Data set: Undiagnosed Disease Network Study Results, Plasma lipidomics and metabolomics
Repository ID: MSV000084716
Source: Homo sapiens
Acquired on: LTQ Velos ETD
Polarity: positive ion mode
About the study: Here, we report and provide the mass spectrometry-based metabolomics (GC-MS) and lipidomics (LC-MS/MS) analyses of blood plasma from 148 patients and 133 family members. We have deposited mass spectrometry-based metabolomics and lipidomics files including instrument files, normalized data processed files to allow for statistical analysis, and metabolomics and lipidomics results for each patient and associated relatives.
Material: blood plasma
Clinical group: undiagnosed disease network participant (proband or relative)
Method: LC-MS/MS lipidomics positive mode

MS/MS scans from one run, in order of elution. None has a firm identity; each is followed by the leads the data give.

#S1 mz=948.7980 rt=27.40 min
++++ (50-100%) at m/z 603.4842 [C37H65NO5+•], 931.7258.
+++ (15-50%) at m/z 601.4991 [C42H65O2+], 627.4811, 649.4937.
++ (4-15%) at m/z 311.1758, 339.2200, 625.4959, 647.5112, 651.5224, 675.5938 [C43H79O5+].
+ (0-4%) at m/z 293.1546, 313.2269, 599.4989, 629.5837, 913.8056.
ID: Ion formula probably C61H106NO6+. Class: Glycerolipids. (p = 0.82)

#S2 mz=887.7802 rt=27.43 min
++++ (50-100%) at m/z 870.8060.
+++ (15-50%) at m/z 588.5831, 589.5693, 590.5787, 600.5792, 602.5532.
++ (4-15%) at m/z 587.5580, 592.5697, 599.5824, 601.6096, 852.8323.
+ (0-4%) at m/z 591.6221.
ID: Ion formula probably C55H103N2O6+. Another ion of the same compound would help confirm this.

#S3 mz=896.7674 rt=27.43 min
++++ (50-100%) at m/z 551.4796 [C38H63O2+].
+++ (15-50%) at m/z 623.4528, 879.7172.
++ (4-15%) at m/z 311.1616, 575.4716.
+ (0-4%) at m/z 293.1615, 313.2872, 549.5013, 577.5034.
ID: Ion formula probably C57H102NO6+.
